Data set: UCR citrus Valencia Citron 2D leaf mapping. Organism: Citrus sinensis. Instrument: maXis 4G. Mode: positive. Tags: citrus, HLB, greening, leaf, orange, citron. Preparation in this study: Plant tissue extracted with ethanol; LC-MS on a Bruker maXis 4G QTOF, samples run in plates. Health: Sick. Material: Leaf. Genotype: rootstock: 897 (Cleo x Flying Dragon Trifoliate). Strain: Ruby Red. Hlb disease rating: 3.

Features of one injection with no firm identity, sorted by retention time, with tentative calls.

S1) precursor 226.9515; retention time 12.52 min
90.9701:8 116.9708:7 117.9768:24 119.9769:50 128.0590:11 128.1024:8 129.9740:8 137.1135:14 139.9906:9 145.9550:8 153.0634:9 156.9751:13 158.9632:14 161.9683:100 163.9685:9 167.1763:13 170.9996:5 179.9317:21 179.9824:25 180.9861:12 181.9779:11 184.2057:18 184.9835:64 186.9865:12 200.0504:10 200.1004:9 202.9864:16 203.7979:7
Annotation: Reads as inorganic or metal-containing ion.

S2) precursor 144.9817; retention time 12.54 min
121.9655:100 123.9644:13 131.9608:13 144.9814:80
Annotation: Reads as inorganic or metal-containing ion.

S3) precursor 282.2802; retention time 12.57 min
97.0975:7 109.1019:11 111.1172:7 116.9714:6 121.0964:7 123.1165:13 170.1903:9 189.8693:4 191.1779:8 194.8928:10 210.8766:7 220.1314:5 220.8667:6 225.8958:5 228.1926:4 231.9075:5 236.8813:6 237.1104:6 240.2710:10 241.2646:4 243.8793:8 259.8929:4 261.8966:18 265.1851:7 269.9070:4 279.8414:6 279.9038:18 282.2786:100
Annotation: Ion formula probably C18H36NO+. A better scan would help confirm this.

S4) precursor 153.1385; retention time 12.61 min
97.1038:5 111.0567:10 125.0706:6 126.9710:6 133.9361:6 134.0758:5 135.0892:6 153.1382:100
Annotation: Ion formula probably C9H17N2+.

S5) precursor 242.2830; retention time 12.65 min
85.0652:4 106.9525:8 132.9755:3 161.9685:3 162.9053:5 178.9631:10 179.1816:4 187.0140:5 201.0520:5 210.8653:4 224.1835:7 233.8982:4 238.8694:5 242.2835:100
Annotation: Ion formula probably C16H36N+. A better scan would help confirm this.

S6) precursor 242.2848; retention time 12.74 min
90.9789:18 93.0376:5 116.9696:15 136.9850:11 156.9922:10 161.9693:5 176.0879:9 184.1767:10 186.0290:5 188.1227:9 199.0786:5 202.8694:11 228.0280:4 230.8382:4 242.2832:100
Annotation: Ion formula probably C16H36N+. A better scan would help confirm this.

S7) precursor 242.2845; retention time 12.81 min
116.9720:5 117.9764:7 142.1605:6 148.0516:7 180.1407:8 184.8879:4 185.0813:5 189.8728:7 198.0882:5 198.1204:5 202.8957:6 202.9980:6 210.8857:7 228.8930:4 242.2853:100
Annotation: Ion formula probably C16H36N+.

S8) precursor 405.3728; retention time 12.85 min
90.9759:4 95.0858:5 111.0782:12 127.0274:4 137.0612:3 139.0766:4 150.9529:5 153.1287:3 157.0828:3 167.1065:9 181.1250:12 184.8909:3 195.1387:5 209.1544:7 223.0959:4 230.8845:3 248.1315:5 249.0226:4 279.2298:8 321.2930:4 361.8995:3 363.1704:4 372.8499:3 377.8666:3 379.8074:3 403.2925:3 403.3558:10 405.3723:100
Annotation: Ion formula probably C27H49O2+.

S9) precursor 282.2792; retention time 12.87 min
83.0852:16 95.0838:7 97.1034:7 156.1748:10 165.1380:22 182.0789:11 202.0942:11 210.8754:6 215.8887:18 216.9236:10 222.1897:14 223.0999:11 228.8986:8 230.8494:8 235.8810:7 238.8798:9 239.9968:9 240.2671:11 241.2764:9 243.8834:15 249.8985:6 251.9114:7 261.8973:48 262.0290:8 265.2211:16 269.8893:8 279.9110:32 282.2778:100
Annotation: Ion formula probably C18H36NO+. Much of the strong signal is not assigned to this ion.

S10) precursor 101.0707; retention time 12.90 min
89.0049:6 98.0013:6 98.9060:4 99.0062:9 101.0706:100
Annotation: Ion formula probably C4H9N2O+.

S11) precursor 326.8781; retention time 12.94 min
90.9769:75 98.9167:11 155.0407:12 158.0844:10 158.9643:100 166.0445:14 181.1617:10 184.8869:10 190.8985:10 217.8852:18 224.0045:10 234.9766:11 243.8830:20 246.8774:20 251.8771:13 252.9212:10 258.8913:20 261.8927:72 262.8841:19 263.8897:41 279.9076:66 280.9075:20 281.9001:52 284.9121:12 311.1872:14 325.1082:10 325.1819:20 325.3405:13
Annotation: Reads as inorganic or metal-containing ion.

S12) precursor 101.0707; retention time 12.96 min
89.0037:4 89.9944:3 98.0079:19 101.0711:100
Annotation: Ion formula probably C4H9N2O+. A better scan would help confirm this.

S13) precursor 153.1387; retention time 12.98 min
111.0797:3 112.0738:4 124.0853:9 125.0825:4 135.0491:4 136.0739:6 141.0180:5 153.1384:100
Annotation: Ion formula probably C9H17N2+. A better scan would help confirm this.

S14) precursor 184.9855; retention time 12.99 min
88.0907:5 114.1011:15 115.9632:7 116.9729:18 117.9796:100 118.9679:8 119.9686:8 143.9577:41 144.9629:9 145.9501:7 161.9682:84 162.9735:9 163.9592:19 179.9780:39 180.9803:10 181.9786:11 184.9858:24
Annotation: Reads as inorganic or metal-containing ion.

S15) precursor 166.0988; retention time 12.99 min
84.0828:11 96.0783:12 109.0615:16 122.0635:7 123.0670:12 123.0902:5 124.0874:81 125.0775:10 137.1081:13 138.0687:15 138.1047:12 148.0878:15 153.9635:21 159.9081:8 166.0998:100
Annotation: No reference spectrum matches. No formula scored well. Precursor loses H2O to 148.0878, CO to 138.1047, C2H2O to 124.0874.

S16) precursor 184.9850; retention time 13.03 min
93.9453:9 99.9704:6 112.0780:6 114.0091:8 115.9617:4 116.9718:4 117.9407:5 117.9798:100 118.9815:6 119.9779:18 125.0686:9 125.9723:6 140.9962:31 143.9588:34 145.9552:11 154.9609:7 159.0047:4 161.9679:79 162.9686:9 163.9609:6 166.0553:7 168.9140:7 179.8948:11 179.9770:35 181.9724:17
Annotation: Reads as inorganic or metal-containing ion.

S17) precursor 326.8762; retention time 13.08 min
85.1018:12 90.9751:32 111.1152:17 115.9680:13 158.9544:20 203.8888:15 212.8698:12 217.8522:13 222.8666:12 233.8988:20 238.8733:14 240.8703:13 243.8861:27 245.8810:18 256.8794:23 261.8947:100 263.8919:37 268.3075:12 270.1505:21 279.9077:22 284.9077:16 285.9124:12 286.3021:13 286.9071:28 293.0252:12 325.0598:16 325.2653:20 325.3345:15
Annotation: Reads as inorganic or metal-containing ion.

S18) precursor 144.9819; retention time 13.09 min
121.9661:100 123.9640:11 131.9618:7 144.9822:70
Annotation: Reads as inorganic or metal-containing ion.

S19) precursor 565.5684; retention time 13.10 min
136.0087:3 157.1278:3 198.2256:5 261.8980:3 281.2943:18[C18H37N2+] 282.2788:93[C18H36NO+] 283.2815:21 284.2986:5 284.8152:5 299.3056:33[C18H39N2O+] 300.3082:10 309.3257:21[C20H41N2+] 310.2498:6 310.3112:78[C20H40NO+] 311.3148:15 327.3353:11[C20H43N2O+] 328.3372:4 328.3593:3 399.1166:3 565.5672:100[C36H73N2O2+ (precursor)]
Annotation: [M+H]+ of C36H72N2O2; probably N-[2-(hexadecanoylamino)ethyl]octadecanamide, CCCCCCCCCCCCCCCCCC(=O)NCCNC(=O)CCCCCCCCCCCCCCC or a near isomer.
Candidates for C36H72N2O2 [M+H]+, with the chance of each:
  0.72 N-[2-(hexadecanoylamino)ethyl]octadecanamide, CCCCCCCCCCCCCCCCCC(=O)NCCNC(=O)CCCCCCCCCCCCCCC
  0.28 other
